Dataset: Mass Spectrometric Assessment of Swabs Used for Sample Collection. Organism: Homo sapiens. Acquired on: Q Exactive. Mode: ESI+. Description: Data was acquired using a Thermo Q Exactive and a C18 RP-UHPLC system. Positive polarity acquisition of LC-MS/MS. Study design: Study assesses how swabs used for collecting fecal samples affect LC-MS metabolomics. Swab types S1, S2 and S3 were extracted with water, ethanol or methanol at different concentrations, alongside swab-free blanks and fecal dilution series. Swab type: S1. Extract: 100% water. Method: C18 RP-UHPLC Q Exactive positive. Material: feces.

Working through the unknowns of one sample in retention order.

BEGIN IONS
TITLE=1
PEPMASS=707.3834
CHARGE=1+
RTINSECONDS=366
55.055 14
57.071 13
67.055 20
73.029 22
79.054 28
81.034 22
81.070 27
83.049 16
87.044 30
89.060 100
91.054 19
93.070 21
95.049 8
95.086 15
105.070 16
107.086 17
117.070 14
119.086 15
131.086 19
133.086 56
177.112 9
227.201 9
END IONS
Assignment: Formula candidates: C34H59O15+ (100% of fragment height). If right, neutral C34H58O15, [M+H]+. Under C34H59O15+: fragment formulas: 227.201 C14H27O2+, 131.086 C10H11+, 119.086 C9H11+, 117.070 C9H9+, 107.086 C8H11+, 105.070 C8H9+, 95.086 C7H11+, 95.049 C6H7O+, 93.070 C7H9+, 91.054 C7H7+, 89.060 C4H9O2+, 87.044 C4H7O2+, 83.049 C5H7O+, 81.070 C6H9+, 81.034 C5H5O+, 79.054 C6H7+, 73.029 C3H5O2+, 67.055 C5H7+, 57.071 C4H9+, 55.055 C4H7+. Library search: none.

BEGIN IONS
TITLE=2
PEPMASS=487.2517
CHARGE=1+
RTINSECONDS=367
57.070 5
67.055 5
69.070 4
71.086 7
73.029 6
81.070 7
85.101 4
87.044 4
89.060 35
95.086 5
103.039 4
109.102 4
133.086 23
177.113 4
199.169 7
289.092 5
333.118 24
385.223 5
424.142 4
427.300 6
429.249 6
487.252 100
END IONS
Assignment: Small ions: 109.102 C8H13+, 103.039 C4H7O3+, 95.086 C7H11+, 89.060 C4H9O2+, 87.044 C4H7O2+, 85.101 C6H13+, 81.070 C6H9+, 73.029 C3H5O2+, 71.086 C5H11+, 69.070 C5H9+, 67.055 C5H7+, 57.070 C4H9+. Formula candidates: C22H40NaO10+ (92% of fragment height). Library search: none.

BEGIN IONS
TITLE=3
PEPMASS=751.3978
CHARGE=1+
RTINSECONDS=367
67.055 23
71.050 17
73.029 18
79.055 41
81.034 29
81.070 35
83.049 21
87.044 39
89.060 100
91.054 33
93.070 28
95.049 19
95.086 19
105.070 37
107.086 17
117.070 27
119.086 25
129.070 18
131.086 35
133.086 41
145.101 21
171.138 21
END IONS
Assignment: Small ions: 171.138 C10H19O2+, 145.101 C11H13+, 131.086 C10H11+, 129.070 C10H9+, 119.086 C9H11+, 117.070 C9H9+, 107.086 C8H11+, 105.070 C8H9+, 95.086 C7H11+, 95.049 C6H7O+, 93.070 C7H9+, 91.054 C7H7+, 89.060 C4H9O2+, 87.044 C4H7O2+, 83.049 C5H7O+, 81.070 C6H9+, 81.034 C5H5O+, 79.055 C6H7+, 73.029 C3H5O2+, 71.050 C4H7O+, 67.055 C5H7+. No confident formula. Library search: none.

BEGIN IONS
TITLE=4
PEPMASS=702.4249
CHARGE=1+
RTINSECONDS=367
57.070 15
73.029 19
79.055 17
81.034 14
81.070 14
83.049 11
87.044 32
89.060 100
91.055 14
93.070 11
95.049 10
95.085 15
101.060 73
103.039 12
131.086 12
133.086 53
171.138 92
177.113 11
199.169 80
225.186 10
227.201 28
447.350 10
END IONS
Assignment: Small ions: 171.138 C10H19O2+, 131.086 C10H11+, 103.039 C4H7O3+, 101.060 C5H9O2+, 95.085 C7H11+, 95.049 C6H7O+, 93.070 C7H9+, 91.055 C7H7+, 89.060 C4H9O2+, 87.044 C4H7O2+, 83.049 C5H7O+, 81.070 C6H9+, 81.034 C5H5O+, 79.055 C6H7+, 73.029 C3H5O2+, 57.070 C4H9+. Formula candidates: C32H64NO15+ (100% of fragment height). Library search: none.

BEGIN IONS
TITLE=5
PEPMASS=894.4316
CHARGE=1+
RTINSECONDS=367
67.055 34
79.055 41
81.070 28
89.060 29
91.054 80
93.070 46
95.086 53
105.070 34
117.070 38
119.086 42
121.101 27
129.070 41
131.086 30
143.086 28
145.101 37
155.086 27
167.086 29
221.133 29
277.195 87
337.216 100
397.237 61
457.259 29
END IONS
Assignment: Small ions: 155.086 C12H11+, 145.101 C11H13+, 143.086 C11H11+, 131.086 C10H11+, 129.070 C10H9+, 121.101 C9H13+, 119.086 C9H11+, 117.070 C9H9+, 105.070 C8H9+, 95.086 C7H11+, 93.070 C7H9+, 91.054 C7H7+, 89.060 C4H9O2+, 81.070 C6H9+, 79.055 C6H7+, 67.055 C5H7+. No confident formula. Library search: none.

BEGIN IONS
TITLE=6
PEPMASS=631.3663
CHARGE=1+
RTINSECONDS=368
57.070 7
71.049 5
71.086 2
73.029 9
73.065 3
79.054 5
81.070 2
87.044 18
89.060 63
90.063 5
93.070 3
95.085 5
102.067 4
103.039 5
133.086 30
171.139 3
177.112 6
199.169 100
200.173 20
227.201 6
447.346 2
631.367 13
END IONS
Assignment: Tentative composition C30H56NaO12+. This ion alone may not settle the call. Confidence 0.79.
Peaks: 57.070 = C4H9+; 71.049 = C4H7O+; 73.029 = C3H5O2+; 79.054 = C6H7+; 87.044 = C4H7O2+; 89.060 = C4H9O2+; 95.085 = C7H11+; 103.039 = C4H7O3+; 199.169 = C12H23O2+; 227.201 = C14H27O2+; 631.367 = precursor

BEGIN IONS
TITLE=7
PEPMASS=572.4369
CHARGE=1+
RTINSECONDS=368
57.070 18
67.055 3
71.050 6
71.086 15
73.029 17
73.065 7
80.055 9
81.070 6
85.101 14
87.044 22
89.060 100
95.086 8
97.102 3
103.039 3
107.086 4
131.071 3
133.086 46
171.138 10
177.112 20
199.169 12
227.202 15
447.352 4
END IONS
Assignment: [M+NH4]+ of C28H58O10; a weak lead is CCCCCCCCCCOCCOCCOCCOCCOCCOCCOCCOCCOCCO or something close to it. Class: Organooxygen compounds. Confidence 0.63.
Candidates for C28H58O10 [M+NH4]+, with the chance of each: CCCCCCCCCCOCCOCCOCCOCCOCCOCCOCCOCCOCCO, p=0.63; CC(C)CCCCCCCOCCOCCOCCOCCOCCOCCOCCOCCOCCO, p=0.03; not listed, p=0.34
Peaks: 57.070 = C4H9+; 71.050 = C4H7O+; 71.086 = C5H11+; 73.029 = C3H5O2+; 73.065 = C4H9O+; 81.070 = C6H9+; 85.101 = C6H13+; 87.044 = C4H7O2+; 89.060 = C4H9O2+; 95.086 = C7H11+; 107.086 = C8H11+; 171.138 = C10H19O2+; 199.169 = C12H23O2+; 227.202 = C14H27O2+

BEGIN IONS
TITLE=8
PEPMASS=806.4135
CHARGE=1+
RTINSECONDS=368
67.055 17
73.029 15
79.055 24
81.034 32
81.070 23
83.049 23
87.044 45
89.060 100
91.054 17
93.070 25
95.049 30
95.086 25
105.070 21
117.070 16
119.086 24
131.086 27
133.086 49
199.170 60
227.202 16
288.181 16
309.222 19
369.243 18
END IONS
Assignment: Small ions: 131.086 C10H11+, 119.086 C9H11+, 117.070 C9H9+, 105.070 C8H9+, 95.086 C7H11+, 95.049 C6H7O+, 93.070 C7H9+, 91.054 C7H7+, 89.060 C4H9O2+, 87.044 C4H7O2+, 83.049 C5H7O+, 81.070 C6H9+, 81.034 C5H5O+, 79.055 C6H7+, 73.029 C3H5O2+, 67.055 C5H7+. No confident formula. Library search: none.

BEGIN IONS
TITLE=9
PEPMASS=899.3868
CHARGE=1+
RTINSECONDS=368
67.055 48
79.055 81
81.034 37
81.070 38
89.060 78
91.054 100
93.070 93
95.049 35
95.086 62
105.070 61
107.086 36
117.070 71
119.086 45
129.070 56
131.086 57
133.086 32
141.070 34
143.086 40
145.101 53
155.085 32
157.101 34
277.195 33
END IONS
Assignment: Small ions: 157.101 C12H13+, 155.085 C12H11+, 145.101 C11H13+, 143.086 C11H11+, 141.070 C11H9+, 131.086 C10H11+, 129.070 C10H9+, 119.086 C9H11+, 117.070 C9H9+, 107.086 C8H11+, 105.070 C8H9+, 95.086 C7H11+, 95.049 C6H7O+, 93.070 C7H9+, 91.054 C7H7+, 89.060 C4H9O2+, 81.070 C6H9+, 81.034 C5H5O+, 79.055 C6H7+, 67.055 C5H7+. No confident formula. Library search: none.

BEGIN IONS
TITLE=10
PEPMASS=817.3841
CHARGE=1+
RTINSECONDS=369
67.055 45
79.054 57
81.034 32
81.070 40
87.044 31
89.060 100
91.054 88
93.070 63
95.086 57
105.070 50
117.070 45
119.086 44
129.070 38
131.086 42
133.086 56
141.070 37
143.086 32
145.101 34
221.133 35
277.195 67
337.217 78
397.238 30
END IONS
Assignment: Small ions: 145.101 C11H13+, 143.086 C11H11+, 141.070 C11H9+, 131.086 C10H11+, 129.070 C10H9+, 119.086 C9H11+, 117.070 C9H9+, 105.070 C8H9+, 95.086 C7H11+, 93.070 C7H9+, 91.054 C7H7+, 89.060 C4H9O2+, 87.044 C4H7O2+, 81.070 C6H9+, 81.034 C5H5O+, 79.054 C6H7+, 67.055 C5H7+. No confident formula. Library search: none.

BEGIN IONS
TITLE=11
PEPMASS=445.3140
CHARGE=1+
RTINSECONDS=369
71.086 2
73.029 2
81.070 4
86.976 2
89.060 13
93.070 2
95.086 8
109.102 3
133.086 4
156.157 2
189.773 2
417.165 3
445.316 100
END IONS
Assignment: Tentative composition C22H46NaO7+. This ion alone may not settle the call. Confidence 0.63.
Peaks: 71.086 = C5H11+; 73.029 = C3H5O2+; 81.070 = C6H9+; 89.060 = C4H9O2+; 93.070 = C7H9+; 95.086 = C7H11+; 109.102 = C8H13+; 445.316 = precursor

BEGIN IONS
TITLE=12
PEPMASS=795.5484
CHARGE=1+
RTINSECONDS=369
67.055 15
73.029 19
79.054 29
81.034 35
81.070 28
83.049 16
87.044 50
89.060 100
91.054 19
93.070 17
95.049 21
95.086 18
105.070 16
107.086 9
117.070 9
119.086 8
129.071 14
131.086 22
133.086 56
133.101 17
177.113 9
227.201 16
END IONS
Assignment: Small ions: 131.086 C10H11+, 119.086 C9H11+, 117.070 C9H9+, 107.086 C8H11+, 105.070 C8H9+, 95.086 C7H11+, 95.049 C6H7O+, 93.070 C7H9+, 91.054 C7H7+, 89.060 C4H9O2+, 87.044 C4H7O2+, 83.049 C5H7O+, 81.070 C6H9+, 81.034 C5H5O+, 79.054 C6H7+, 73.029 C3H5O2+, 67.055 C5H7+. No confident formula. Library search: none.

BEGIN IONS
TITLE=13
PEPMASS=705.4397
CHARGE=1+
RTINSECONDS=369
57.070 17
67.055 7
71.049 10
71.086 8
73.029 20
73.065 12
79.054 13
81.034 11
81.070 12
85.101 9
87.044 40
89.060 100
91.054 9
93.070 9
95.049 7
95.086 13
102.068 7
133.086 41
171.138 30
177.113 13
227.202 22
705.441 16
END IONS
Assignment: Small ions: 171.138 C10H19O2+, 95.086 C7H11+, 95.049 C6H7O+, 93.070 C7H9+, 91.054 C7H7+, 89.060 C4H9O2+, 87.044 C4H7O2+, 85.101 C6H13+, 81.070 C6H9+, 81.034 C5H5O+, 79.054 C6H7+, 73.065 C4H9O+, 73.029 C3H5O2+, 71.086 C5H11+, 71.049 C4H7O+, 67.055 C5H7+, 57.070 C4H9+. Formula candidates: C36H65O13+ (100% of fragment height). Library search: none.

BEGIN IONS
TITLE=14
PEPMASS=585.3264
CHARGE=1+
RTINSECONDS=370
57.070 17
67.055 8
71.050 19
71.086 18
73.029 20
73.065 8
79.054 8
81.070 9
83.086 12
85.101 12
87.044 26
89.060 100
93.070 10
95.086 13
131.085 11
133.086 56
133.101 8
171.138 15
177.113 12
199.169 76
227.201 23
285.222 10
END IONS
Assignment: Formula candidates: C30H49O11+ (100% of fragment height). Under C30H49O11+: main product ions: 285.222 C20H29O+, 227.201 C14H27O2+, 199.169 C12H23O2+, 171.138 C10H19O2+, 131.085 C10H11+, 95.086 C7H11+, 93.070 C7H9+, 89.060 C4H9O2+, 87.044 C4H7O2+, 85.101 C6H13+, 83.086 C6H11+, 81.070 C6H9+, 79.054 C6H7+, 73.065 C4H9O+, 73.029 C3H5O2+, 71.086 C5H11+, 71.050 C4H7O+, 67.055 C5H7+, 57.070 C4H9+. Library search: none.

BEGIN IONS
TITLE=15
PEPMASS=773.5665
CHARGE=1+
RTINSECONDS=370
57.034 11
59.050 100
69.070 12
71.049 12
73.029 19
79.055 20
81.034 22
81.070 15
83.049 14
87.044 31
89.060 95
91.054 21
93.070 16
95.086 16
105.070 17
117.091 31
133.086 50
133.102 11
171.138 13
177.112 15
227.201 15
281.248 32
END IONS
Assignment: Small ions: 117.091 C6H13O2+, 105.070 C8H9+, 95.086 C7H11+, 93.070 C7H9+, 91.054 C7H7+, 89.060 C4H9O2+, 87.044 C4H7O2+, 83.049 C5H7O+, 81.070 C6H9+, 81.034 C5H5O+, 79.055 C6H7+, 73.029 C3H5O2+, 71.049 C4H7O+, 69.070 C5H9+, 59.050 C3H7O+, 57.034 C3H5O+. No confident formula. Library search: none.

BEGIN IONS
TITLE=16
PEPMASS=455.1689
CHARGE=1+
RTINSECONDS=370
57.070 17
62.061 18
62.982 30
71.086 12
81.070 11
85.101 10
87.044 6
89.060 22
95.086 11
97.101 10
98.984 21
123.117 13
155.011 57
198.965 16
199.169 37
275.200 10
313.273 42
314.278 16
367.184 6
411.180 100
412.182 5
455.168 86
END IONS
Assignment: Mass differences fit CO2 to 411.180. Small ions: 123.117 C9H15+, 97.101 C7H13+, 95.086 C7H11+, 89.060 C4H9O2+, 87.044 C4H7O2+, 85.101 C6H13+, 81.070 C6H9+, 71.086 C5H11+, 62.061 C2H8NO+, 57.070 C4H9+. No confident formula. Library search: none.

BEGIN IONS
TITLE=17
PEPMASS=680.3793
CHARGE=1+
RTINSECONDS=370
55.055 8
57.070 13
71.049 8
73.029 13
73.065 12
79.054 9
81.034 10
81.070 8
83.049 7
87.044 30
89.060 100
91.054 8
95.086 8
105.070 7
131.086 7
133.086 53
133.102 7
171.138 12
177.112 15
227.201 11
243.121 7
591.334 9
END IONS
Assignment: Formula candidates: C39H54NO9+ (96% of fragment height). If right, neutral C39H53NO9, [M+H]+. Under C39H54NO9+: main product ions: 227.201 C14H27O2+, 171.138 C10H19O2+, 131.086 C10H11+, 105.070 C8H9+, 95.086 C7H11+, 91.054 C7H7+, 87.044 C4H7O2+, 83.049 C5H7O+, 81.070 C6H9+, 81.034 C5H5O+, 79.054 C6H7+, 73.065 C4H9O+, 73.029 C3H5O2+, 71.049 C4H7O+, 57.070 C4H9+, 55.055 C4H7+. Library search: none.

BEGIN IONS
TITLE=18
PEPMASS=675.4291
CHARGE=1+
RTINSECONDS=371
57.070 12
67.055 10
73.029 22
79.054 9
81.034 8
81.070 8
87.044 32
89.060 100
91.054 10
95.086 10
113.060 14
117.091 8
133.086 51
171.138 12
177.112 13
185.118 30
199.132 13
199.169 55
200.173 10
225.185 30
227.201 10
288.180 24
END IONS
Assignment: Small ions: 171.138 C10H19O2+, 117.091 C6H13O2+, 113.060 C6H9O2+, 95.086 C7H11+, 91.054 C7H7+, 89.060 C4H9O2+, 87.044 C4H7O2+, 81.070 C6H9+, 81.034 C5H5O+, 79.054 C6H7+, 73.029 C3H5O2+, 67.055 C5H7+, 57.070 C4H9+. Formula candidates: C35H63O12+ (91% of fragment height); C34H60N4NaO8+ (97% of fragment height). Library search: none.

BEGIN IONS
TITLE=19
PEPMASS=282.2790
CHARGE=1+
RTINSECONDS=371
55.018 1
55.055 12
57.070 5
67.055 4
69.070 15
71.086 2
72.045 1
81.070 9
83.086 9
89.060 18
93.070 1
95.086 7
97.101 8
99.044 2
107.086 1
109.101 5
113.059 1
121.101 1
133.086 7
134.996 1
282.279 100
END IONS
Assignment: Composition C18H36NO+; not identified further. Class: Fatty Acyls. Possibly formed in the source. Confidence 1.00.
Peaks: 55.018 = C3H3O+; 55.055 = C4H7+; 57.070 = C4H9+; 67.055 = C5H7+; 69.070 = C5H9+; 71.086 = C5H11+; 72.045 = C3H6NO+; 81.070 = C6H9+; 83.086 = C6H11+; 93.070 = C7H9+; 95.086 = C7H11+; 97.101 = C7H13+; 107.086 = C8H11+; 109.101 = C8H13+; 121.101 = C9H13+; 282.279 = precursor

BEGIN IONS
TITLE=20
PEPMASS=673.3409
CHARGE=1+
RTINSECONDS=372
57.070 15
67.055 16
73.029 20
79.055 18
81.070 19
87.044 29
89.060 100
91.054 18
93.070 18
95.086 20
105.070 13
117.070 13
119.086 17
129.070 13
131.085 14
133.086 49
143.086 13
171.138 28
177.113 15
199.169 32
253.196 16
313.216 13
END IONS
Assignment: C33H53O14+; most likely C33H52O14 as [M+H]+. No structure assigned. This scan alone may not settle the call. Confidence 0.73.
Peaks: 57.070 = C4H9+; 67.055 = C5H7+; 73.029 = C3H5O2+; 79.055 = C6H7+; 81.070 = C6H9+; 87.044 = C4H7O2+; 89.060 = C4H9O2+; 91.054 = C7H7+; 93.070 = C7H9+; 95.086 = C7H11+; 105.070 = C8H9+; 117.070 = C9H9+; 119.086 = C9H11+; 129.070 = C10H9+; 131.085 = C10H11+; 143.086 = C11H11+; 171.138 = C10H19O2+; 199.169 = C12H23O2+; 253.196 = C19H25+; 313.216 = C21H29O2+

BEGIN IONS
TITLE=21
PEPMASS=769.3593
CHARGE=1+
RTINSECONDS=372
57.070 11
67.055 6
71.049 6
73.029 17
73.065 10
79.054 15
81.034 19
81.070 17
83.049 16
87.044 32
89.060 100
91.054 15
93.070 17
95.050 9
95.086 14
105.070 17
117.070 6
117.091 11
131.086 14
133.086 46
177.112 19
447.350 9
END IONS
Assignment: Small ions: 131.086 C10H11+, 117.091 C6H13O2+, 117.070 C9H9+, 105.070 C8H9+, 95.086 C7H11+, 95.050 C6H7O+, 93.070 C7H9+, 91.054 C7H7+, 89.060 C4H9O2+, 87.044 C4H7O2+, 83.049 C5H7O+, 81.070 C6H9+, 81.034 C5H5O+, 79.054 C6H7+, 73.065 C4H9O+, 73.029 C3H5O2+, 71.049 C4H7O+, 67.055 C5H7+, 57.070 C4H9+. No confident formula. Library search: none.

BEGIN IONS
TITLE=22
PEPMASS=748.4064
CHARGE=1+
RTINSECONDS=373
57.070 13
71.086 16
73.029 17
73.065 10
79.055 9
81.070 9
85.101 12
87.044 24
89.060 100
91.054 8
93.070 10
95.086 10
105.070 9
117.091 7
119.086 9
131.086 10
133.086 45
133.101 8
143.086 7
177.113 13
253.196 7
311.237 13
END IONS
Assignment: Small ions: 143.086 C11H11+, 131.086 C10H11+, 119.086 C9H11+, 117.091 C6H13O2+, 105.070 C8H9+, 95.086 C7H11+, 93.070 C7H9+, 91.054 C7H7+, 89.060 C4H9O2+, 87.044 C4H7O2+, 85.101 C6H13+, 81.070 C6H9+, 79.055 C6H7+, 73.065 C4H9O+, 73.029 C3H5O2+, 71.086 C5H11+, 57.070 C4H9+. Formula candidates: C43H58NO10+ (95% of fragment height). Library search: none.
